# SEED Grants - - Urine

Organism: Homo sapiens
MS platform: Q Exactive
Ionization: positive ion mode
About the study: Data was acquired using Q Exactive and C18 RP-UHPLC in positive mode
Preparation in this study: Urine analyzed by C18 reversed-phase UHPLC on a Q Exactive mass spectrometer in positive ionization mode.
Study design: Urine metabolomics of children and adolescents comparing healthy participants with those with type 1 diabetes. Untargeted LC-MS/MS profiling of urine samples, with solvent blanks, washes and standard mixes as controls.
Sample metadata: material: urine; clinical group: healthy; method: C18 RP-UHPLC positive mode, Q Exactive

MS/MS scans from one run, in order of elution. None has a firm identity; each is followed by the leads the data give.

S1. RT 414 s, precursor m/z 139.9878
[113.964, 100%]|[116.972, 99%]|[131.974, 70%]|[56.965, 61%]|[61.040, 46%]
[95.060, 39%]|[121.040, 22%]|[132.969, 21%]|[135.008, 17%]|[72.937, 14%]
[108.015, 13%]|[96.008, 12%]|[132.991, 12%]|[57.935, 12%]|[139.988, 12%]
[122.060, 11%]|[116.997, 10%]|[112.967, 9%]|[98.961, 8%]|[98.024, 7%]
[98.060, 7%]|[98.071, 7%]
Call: Reads as inorganic or metal-containing ion. A better scan would help confirm this. (p = 0.78)

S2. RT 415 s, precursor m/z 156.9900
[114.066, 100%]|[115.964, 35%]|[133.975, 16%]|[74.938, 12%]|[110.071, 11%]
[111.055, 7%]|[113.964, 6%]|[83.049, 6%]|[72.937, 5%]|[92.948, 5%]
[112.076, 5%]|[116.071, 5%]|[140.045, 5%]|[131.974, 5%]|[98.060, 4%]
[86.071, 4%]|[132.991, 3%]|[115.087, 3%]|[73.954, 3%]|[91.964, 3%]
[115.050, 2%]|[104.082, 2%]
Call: Formula: undetermined. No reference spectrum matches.

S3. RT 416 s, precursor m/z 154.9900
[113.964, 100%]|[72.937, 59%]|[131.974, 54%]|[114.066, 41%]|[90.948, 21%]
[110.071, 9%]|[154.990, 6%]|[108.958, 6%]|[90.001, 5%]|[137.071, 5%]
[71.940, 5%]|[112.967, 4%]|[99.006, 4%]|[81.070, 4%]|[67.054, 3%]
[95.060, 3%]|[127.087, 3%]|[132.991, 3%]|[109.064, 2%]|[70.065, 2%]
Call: Reads as inorganic or metal-containing ion. (p = 0.80)

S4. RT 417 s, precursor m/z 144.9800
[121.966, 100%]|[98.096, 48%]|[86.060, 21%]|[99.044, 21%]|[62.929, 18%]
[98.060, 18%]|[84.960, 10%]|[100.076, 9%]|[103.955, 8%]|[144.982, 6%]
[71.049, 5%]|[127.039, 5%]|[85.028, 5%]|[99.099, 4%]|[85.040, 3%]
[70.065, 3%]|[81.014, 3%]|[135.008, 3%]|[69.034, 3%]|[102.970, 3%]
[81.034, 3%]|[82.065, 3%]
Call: Mass differences fit C2H4O2 to 84.960. Formula: undetermined. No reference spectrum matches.

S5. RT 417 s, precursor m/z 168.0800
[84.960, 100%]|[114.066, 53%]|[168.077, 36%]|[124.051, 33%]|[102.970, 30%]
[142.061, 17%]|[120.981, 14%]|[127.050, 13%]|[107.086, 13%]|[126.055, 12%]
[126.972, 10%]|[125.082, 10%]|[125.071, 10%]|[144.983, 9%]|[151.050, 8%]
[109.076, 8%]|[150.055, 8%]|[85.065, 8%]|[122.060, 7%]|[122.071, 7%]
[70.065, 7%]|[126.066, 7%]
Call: Tentative composition C12H10N+. May be an in-source fragment. Some main peaks are unassigned, so the spectrum may be mixed.

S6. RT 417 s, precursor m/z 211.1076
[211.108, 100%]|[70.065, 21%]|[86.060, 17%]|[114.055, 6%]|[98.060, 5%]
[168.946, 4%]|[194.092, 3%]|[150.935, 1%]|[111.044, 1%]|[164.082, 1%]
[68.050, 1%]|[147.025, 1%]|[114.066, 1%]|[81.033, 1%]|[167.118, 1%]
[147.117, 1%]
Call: Tentatively Cyclic-Pro-hyp, O=C1C2CC(O)CN2C(=O)C2CCCN12 or a related isomer (C10H14N2O3, [M+H]+). Class: Carboxylic acids and derivatives. (p = 0.61).
Candidates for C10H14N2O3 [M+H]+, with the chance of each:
- Cyclic-Pro-hyp, O=C1C2CC(O)CN2C(=O)C2CCCN12 0.61
- other 0.39
Fragment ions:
- 68.050: C4H6N+
- 70.065: C4H8N+
- 86.060: C4H8NO+
- 98.060: C5H8NO+
- 111.044: C6H7O2+
- 114.055: C5H8NO2+
- 211.108: C10H15N2O3+ (precursor)

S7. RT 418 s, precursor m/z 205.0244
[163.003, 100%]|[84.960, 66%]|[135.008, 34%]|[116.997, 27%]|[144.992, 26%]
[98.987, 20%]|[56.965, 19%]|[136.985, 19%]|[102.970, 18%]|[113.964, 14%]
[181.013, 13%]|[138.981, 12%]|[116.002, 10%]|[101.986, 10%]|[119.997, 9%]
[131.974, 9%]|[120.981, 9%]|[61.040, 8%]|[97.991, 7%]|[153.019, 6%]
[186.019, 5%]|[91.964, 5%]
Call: Reads as inorganic or metal-containing ion. (p = 0.80)

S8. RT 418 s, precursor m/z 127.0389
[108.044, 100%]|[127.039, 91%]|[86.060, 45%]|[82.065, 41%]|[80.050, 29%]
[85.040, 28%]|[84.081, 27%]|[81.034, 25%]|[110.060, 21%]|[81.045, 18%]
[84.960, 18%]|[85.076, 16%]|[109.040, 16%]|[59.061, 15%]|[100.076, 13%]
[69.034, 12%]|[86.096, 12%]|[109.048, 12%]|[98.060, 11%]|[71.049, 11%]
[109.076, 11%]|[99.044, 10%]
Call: Mass differences fit CO to 99.044, CH2O2 to 81.034. By mass alone: 99.044 C5H7O2+, 85.040 C3H5N2O+, 81.045 C4H5N2+, 81.034 C5H5O+, 71.049 C4H7O+, 69.034 C4H5O+. Formula: undetermined. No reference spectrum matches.
